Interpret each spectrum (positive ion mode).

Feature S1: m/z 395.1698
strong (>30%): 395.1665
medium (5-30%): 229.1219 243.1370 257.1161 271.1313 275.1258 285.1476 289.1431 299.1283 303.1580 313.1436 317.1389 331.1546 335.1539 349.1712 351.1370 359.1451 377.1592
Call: Losses from the precursor: H2O to 377.1592. Ion C20H27O8+, likely [M+H]+ of C20H26O8; structure open. Retention time: 289 s.

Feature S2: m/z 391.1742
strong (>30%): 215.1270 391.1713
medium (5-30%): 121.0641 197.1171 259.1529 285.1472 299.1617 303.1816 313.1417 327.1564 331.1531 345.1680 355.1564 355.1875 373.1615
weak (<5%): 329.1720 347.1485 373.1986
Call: Losses from the precursor: H2O to 373.1615, CH2O2 to 345.1680, C2H4O2 to 331.1531, CH2O2 + H2O to 327.1564. Low-mass fragments fit 121.0641 C8H9O+. Tentative formulas, best first: C16H28ClN4O5+ (84% of fragment height). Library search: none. Retention time: 336 s.

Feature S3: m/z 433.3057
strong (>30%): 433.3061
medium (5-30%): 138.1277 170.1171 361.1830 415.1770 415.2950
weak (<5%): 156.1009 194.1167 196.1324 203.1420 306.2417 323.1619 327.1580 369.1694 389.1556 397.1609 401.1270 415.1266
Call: Losses from the precursor: H2O to 415.2950. Ion formula probably C25H41N2O4+. A better scan would help confirm this. Confidence 0.81. Retention time: 299 s.

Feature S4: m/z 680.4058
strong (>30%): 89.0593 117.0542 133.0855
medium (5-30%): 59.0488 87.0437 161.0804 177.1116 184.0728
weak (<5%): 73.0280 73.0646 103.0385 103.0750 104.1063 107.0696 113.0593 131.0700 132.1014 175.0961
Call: Tentatively COC(=O)COCCOCCOCCOCCOCCOCCOCCOCCOCCOCCOCCOCCOCCO (C29H58O16, [M+NH4]+). Likely class: Carboxylic acids and derivatives. Confidence 0.68. Retention time: 293 s.
Ranked candidates for C29H58O16 [M+NH4]+: COC(=O)COCCOCCOCCOCCOCCOCCOCCOCCOCCOCCOCCOCCOCCO: 68%; O=C(O)CCOCCOCCOCCOCCOCCOCCOCCOCCOCCOCCOCCOCCOCCO: 3%; none of these: 29%

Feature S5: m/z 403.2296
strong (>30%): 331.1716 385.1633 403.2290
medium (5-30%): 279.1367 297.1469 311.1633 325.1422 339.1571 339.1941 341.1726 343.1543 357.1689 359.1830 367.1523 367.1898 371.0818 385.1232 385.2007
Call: Likely calcium adduct ion: CaC18H39N2O3S+. Confidence 0.52. Retention time: 324 s.

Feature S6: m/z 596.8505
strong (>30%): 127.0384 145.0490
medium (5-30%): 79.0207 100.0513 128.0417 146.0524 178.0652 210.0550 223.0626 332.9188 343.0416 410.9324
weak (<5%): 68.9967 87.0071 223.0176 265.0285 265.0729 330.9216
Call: Low-mass fragments fit 145.0490 C6H9O4+, 127.0384 C6H7O3+. No formula scored well. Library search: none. Retention time: 326 s.

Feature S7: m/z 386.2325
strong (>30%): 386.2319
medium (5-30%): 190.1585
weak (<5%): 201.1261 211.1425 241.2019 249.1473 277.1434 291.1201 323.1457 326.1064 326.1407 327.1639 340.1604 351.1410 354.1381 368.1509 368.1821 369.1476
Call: Ion formula probably C23H32NO4+. Confidence 0.53. Retention time: 302 s.

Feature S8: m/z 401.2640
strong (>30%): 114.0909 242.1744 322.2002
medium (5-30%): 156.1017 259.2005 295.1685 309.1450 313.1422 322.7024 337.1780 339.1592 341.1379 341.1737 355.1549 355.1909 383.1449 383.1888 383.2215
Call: Composition C20H37N2O6+; not identified further. A better scan would help confirm this. Retention time: 340 s.

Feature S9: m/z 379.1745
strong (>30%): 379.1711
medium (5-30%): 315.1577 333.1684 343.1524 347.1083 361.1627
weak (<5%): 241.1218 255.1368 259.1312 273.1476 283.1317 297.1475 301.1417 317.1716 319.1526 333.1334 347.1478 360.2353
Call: Losses from the precursor: H2O to 361.1627, 2 H2O to 343.1524, CH2O2 to 333.1684, CH2O2 + H2O to 315.1577. No formula scored well. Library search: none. Retention time: 334 s.

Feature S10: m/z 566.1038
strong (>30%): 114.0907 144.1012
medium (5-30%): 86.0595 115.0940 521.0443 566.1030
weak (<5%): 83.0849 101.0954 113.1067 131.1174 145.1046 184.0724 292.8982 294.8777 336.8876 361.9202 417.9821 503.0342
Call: Low-mass fragments fit 144.1012 C7H14NO2+, 114.0907 C6H12NO+, 86.0595 C4H8NO+. No formula scored well. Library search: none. Retention time: 328 s.

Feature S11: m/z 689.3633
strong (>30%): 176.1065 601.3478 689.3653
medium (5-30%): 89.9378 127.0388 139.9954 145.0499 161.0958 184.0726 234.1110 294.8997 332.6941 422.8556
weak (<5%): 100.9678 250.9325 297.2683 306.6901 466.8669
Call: Low-mass fragments fit 145.0499 C7H5N4+, 127.0388 C6H7O3+. No formula scored well. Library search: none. Retention time: 333 s.

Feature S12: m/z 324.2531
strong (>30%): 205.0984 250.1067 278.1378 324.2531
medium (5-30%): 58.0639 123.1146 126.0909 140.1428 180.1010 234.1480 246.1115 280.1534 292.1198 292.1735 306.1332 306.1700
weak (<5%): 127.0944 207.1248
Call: Composition C19H34NO3+; not identified further. A better scan would help confirm this. Retention time: 309 s.

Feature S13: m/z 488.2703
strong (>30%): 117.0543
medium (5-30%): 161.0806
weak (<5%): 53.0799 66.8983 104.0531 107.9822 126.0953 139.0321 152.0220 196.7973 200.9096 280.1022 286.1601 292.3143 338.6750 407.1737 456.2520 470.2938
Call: Ion formula probably C20H42NO12+. Confidence 0.51. Retention time: 295 s.
Ranked candidates for C20H38O12 [M+NH4]+: O=C(O)CCOCCOCCOCCOCCOCCOCCOCCOCCC(=O)O: 43%; none of these: 57%

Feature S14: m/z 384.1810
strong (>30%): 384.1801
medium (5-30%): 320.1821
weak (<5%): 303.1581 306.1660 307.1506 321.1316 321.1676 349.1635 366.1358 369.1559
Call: Ion formula probably C17H31NNaO5S+. This ion alone may not settle the call. Confidence 0.77. Retention time: 329 s.

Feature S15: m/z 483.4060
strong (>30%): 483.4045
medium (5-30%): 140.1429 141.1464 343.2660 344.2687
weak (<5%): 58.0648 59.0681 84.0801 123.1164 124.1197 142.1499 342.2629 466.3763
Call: Ion formula probably C28H53N2O4+. What was isolated is the M+2 isotope of that ion. Retention time: 307 s.

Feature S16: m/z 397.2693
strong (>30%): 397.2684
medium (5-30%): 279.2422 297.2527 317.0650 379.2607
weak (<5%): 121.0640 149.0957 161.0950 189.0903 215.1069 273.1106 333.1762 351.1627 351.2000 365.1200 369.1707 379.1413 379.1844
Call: Ion formula probably C21H37N2O5+. A better scan would help confirm this. Confidence 0.82. Retention time: 316 s.

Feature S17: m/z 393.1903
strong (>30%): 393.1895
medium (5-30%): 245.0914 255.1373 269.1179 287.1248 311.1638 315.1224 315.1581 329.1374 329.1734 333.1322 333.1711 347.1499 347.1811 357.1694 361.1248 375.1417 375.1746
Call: Losses from the precursor: CH2O2 + H2O to 329.1734. Composition C21H29O7+; not identified further. A better scan would help confirm this. Confidence 0.94. Retention time: 331 s.
Ranked candidates for C21H28O7 [M+H]+: Nothospondin, COC1=C(C)C2CC(=O)OC3CC4C(C)C(O)C(O)C(=O)C4(C)C(C1=O)C32C: 8%; COC1=C(C)C2CC(=O)OC3C(O)C4C(C)CC(O)C(=O)C4(C)C(C1=O)C23C: 4%; COC1=CC(C)C2CC3OC(=O)CC4C(C)(O)C(=O)C(O)C(C2(C)C1=O)C34C: 4%; none of these: 84%

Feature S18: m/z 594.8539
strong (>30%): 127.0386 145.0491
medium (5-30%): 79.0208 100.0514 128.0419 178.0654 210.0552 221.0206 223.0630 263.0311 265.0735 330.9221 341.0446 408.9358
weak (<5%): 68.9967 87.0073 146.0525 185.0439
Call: Low-mass fragments fit 145.0491 C6H9O4+, 127.0386 C6H7O3+. No formula scored well. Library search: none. Retention time: 326 s.

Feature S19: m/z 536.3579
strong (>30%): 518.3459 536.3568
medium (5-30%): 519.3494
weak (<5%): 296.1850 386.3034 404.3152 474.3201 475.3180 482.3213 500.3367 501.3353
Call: Losses from the precursor: H2O to 518.3459. Main product ions: 518.3459 C30H48NO6+, 474.3201 C28H44NO5+. Ion formula probably C30H50NO7+. Confidence 0.83. Retention time: 340 s.

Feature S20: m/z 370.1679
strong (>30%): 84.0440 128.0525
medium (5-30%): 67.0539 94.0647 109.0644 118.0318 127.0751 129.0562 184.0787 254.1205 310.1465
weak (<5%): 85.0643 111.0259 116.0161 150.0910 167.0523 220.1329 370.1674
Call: Ion C18H28NO5S+, likely [M+H]+ of C18H27NO5S; structure open. Confidence 0.84. Retention time: 317 s.

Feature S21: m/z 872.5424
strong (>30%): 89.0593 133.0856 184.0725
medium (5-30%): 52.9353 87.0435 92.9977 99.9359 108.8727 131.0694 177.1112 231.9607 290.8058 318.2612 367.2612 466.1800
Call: Low-mass fragments fit 133.0856 C6H13O3+, 89.0593 C4H9O2+, 87.0435 C4H7O2+. No formula scored well. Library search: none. Retention time: 292 s.

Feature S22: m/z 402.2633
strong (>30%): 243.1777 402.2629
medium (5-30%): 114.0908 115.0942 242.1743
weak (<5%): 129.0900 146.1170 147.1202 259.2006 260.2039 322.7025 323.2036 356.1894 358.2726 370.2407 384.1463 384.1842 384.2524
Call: Ion formula probably C24H36NO4+. A better scan would help confirm this. Retention time: 338 s.

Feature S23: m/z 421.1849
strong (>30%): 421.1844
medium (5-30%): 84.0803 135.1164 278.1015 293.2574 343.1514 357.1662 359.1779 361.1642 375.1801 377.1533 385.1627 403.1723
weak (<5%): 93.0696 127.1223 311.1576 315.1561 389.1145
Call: Losses from the precursor: H2O to 403.1723, 2 H2O to 385.1627. Low-mass fragments fit 135.1164 C10H15+, 93.0696 C7H9+, 84.0803 C5H10N+. No formula scored well. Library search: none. Retention time: 336 s.

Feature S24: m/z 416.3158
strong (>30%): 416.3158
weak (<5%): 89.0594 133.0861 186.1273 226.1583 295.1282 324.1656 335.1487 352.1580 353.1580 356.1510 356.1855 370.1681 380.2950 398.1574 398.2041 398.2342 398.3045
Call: Losses from the precursor: H2O to 398.3045. Peaks explained: 398.3045 C26H40NO2+, 226.1583 C16H20N+, 186.1273 C13H16N+. Ion formula probably C26H42NO3+. Retention time: 322 s.

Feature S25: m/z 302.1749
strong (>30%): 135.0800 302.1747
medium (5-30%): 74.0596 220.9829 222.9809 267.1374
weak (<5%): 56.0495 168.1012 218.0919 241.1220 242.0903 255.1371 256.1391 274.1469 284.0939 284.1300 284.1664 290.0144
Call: Losses from the precursor: H2O + NH3 to 267.1374. Likely 4-[2-[4-(3-amino-2-hydroxypropoxy)phenyl]propan-2-yl]phenol, CC(C)(c1ccc(O)cc1)c1ccc(OCC(O)CN)cc1 (C18H23NO3, [M+H]+). Likely class: Benzene and substituted derivatives. Confidence 0.74. Retention time: 301 s.
Ranked candidates for C18H23NO3 [M+H]+: 4-[2-[4-(3-amino-2-hydroxypropoxy)phenyl]propan-2-yl]phenol, CC(C)(c1ccc(O)cc1)c1ccc(OCC(O)CN)cc1: 74%; none of these: 26%

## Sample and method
Source given for the study: environmental samples
MS platform: LTQ Orbitrap Elite
Material: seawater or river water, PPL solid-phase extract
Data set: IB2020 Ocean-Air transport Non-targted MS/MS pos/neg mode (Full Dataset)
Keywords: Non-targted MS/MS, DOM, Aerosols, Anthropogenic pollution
